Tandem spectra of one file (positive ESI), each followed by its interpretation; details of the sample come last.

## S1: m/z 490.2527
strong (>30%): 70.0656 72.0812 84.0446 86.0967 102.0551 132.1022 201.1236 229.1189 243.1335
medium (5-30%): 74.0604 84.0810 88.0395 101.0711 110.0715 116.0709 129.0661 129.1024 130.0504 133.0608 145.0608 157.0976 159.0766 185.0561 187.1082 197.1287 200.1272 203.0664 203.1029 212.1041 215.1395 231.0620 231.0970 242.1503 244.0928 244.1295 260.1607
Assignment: Ion formula probably C20H36N5O9+. Estimated probability 0.61. Eluted at 1.5 min.
Peak formulas, by exact mass: 70.0656 C4H8N+; 72.0812 C4H10N+; 74.0604 C3H8NO+; 84.0446 C4H6NO+; 84.0810 C5H10N+; 86.0967 C5H12N+; 88.0395 C3H6NO2+; 101.0711 C4H9N2O+; 102.0551 C4H8NO2+; 110.0715 C5H8N3+; 116.0709 C5H10NO2+; 129.0661 C5H9N2O2+; 130.0504 C5H8NO3+; 132.1022 C6H14NO2+; 133.0608 C4H9N2O3+; 145.0608 C5H9N2O3+; 157.0976 C7H13N2O2+; 159.0766 C6H11N2O3+; 185.0561 C7H9N2O4+; 187.1082 C8H15N2O3+; 197.1287 C10H17N2O2+; 201.1236 C9H17N2O3+; 203.0664 C7H11N2O5+; 203.1029 C8H15N2O4+; 212.1041 C9H14N3O3+; 215.1395 C10H19N2O3+; 229.1189 C10H17N2O4+; 231.0620 C8H11N2O6+; 231.0970 C9H15N2O5+; 242.1503 C11H20N3O3+; 243.1335 C11H19N2O4+; 244.0928 C9H14N3O5+; 244.1295 C10H18N3O4+; 260.1607 C11H22N3O4+

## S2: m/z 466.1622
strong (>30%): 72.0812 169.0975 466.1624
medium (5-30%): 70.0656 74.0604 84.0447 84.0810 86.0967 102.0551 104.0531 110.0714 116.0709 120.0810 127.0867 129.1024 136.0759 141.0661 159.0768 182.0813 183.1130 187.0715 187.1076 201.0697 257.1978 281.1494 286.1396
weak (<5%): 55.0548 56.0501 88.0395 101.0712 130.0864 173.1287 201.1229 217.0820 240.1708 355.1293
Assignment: Small ions: 169.0975 C8H13N2O2+, 159.0768 C6H11N2O3+, 141.0661 C6H9N2O2+, 136.0759 C8H10NO+, 116.0709 C5H10NO2+, 102.0551 C4H8NO2+, 86.0967 C5H12N+, 84.0810 C5H10N+, 84.0447 C4H6NO+, 74.0604 C3H8NO+, 72.0812 C4H10N+, 70.0656 C4H8N+. Often a marker: 136.0759 (tyrosine immonium), 86.0967 (leucine or isoleucine immonium), 70.0656 (proline immonium); isomers are possible. Eluted at 1.5 min.

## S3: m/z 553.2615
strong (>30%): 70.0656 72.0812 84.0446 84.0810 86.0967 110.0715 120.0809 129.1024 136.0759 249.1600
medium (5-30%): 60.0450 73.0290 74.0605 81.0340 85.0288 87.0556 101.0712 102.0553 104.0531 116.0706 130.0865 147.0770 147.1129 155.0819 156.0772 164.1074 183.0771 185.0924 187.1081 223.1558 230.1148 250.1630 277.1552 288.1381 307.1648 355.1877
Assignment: Ion formula probably C22H38N6NaO9+. Another ion of the same compound would help confirm this. Estimated probability 0.68. Eluted at 1.5 min.
Peak formulas, by exact mass: 60.0450 C2H6NO+; 70.0656 C4H8N+; 72.0812 C4H10N+; 73.0290 C3H5O2+; 74.0605 C3H8NO+; 81.0340 C5H5O+; 84.0446 C4H6NO+; 84.0810 C5H10N+; 85.0288 C4H5O2+; 86.0967 C5H12N+; 87.0556 C3H7N2O+; 101.0712 C4H9N2O+; 102.0553 C4H8NO2+; 110.0715 C5H8N3+; 116.0706 C5H10NO2+; 130.0865 C6H12NO2+; 136.0759 C8H10NO+; 147.0770 C5H11N2O3+; 147.1129 C6H15N2O2+; 155.0819 C7H11N2O2+; 156.0772 C6H10N3O2+; 164.1074 C10H14NO+; 183.0771 C8H11N2O3+; 185.0924 C8H13N2O3+; 187.1081 C8H15N2O3+; 223.1558 C11H19N4O+; 249.1600 C14H21N2O2+

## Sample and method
Species: Mus musculus
Acquired on: Q Exactive
Sample: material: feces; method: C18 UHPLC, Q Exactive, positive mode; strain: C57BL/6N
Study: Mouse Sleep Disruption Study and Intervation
Tags: Sleep Disruption
